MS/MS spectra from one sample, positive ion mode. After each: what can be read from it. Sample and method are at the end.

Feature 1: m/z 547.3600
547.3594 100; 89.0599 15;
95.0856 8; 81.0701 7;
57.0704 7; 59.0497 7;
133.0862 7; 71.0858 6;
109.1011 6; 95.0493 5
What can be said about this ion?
C27H56KO8+; most likely C27H56O8 as [M+K]+. No structure assigned. Another ion of the same compound would help confirm this. Observed at 4.8 min.
Annotated peaks: m/z 547.3594 C27H56KO8+ (precursor) | m/z 109.1011 C8H13+ | m/z 95.0856 C7H11+ | m/z 95.0493 C6H7O+ | m/z 81.0701 C6H9+ | m/z 71.0858 C5H11+ | m/z 59.0497 C3H7O+ | m/z 57.0704 C4H9+

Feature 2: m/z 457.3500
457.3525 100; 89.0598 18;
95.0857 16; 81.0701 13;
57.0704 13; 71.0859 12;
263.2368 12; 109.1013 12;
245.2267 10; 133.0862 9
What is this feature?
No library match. Ranked ion formulas (unconfirmed): C26H49O6+ (score 0.39, explains 100%). By mass alone: 109.1013 C8H13+, 95.0857 C7H11+, 89.0598 C4H9O2+, 81.0701 C6H9+, 71.0859 C5H11+, 57.0704 C4H9+. Commonly read as 89.0598 (polyethylene glycol unit), though other structures fit. Observed at 4.8 min.

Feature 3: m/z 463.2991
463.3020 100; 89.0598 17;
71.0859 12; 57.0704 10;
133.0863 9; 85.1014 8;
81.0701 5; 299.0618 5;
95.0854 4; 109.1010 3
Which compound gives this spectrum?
Ion formula probably C25H44NaO6+. Another ion of the same compound would help confirm this. Observed at 4.8 min.
Annotated peaks: m/z 463.3020 C25H44NaO6+ (precursor) | m/z 109.1010 C8H13+ | m/z 95.0854 C7H11+ | m/z 85.1014 C6H13+ | m/z 81.0701 C6H9+ | m/z 71.0859 C5H11+ | m/z 57.0704 C4H9+

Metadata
Sample origin: Homo sapiens
Acquired on: Q Exactive
Method: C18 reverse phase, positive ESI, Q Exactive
Material: oral cavity swab
Time: day 7
Extract: ethanol-water (9:1)
Accession: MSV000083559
